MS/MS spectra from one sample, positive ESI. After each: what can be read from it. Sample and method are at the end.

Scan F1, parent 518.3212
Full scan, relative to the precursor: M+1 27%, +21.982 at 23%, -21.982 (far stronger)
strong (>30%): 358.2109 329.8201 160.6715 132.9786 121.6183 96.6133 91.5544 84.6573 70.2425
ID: Ion formula C24H50NNaO7P+; adduct and structure open. Another ion of the same compound would help confirm this. Much of the strong signal is not assigned to this ion. Retention time: 90 s. Energy setting: 30.

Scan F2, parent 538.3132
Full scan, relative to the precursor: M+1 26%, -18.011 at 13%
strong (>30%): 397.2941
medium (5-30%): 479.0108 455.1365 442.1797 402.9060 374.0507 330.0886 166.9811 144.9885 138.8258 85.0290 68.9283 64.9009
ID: Ion formula C25H49NO9P+; adduct and structure open. A better scan would help confirm this. Much of the strong signal is not assigned to this ion. Retention time: 89 s. Energy setting: 30.

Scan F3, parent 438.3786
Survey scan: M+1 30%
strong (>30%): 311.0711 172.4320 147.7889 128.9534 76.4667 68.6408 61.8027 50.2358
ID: Ion formula C23H52NO6+; adduct and structure open. A better scan would help confirm this. Much of the strong signal is not assigned to this ion. Retention time: 74 s. Energy setting: 30.

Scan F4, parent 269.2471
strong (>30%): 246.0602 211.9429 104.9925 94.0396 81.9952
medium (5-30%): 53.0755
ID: Ion formula probably C17H33O2+. Much of the strong signal is not assigned to this ion. The spectrum may be mixed. Retention time: 63 s. Energy setting: 30.

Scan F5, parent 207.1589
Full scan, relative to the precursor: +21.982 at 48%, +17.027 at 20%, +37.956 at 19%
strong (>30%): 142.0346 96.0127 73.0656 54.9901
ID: Ion formula probably C10H23O4+. Much of the strong signal is not assigned to this ion. Retention time: 75 s. Energy setting: 30.

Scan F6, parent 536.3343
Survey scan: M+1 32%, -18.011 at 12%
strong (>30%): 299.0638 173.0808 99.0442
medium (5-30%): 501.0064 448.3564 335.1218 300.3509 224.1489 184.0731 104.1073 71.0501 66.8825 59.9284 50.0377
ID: Ion formula C26H51NO8P+; adduct and structure open. Class: Glycerophospholipids. A better scan would help confirm this. Confidence 0.96. Retention time: 98 s. Energy setting: 30.
Assigned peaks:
  71.0501 = C4H7O+
  99.0442 = C5H7O2+
  104.1073 = C5H14NO+
  173.0808 = C8H13O4+
  184.0731 = C9H12O4+•
  448.3564 = C24H51NO4P+ (loss of C2O4)

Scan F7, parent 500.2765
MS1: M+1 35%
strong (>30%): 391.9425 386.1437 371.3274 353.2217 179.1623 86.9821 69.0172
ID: Ion formula probably C28H34N7O2+. Much of the strong signal is not assigned to this ion. Retention time: 58 s. Energy setting: 30.

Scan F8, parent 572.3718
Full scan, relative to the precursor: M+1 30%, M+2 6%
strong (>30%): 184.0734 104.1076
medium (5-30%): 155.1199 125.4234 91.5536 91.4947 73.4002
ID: Probably LPC 22:4, C30H54NO7P, as [M+H]+. A better scan would help confirm this. Confidence 0.88. Retention time: 92 s. Energy setting: 30.
Assigned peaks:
  104.1076 = C5H14NO+
  184.0734 = C5H15NO4P+

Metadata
Organism: Homo sapiens
Mass spectrometer: Thermo Q Exactive Orbitrap
Sample metadata: extract: methanol; material: whole blood; clinical group: maple syrup urine disease; method: reversed-phase C18, positive mode; sample source: Whole blood; disease state: MSUD
Data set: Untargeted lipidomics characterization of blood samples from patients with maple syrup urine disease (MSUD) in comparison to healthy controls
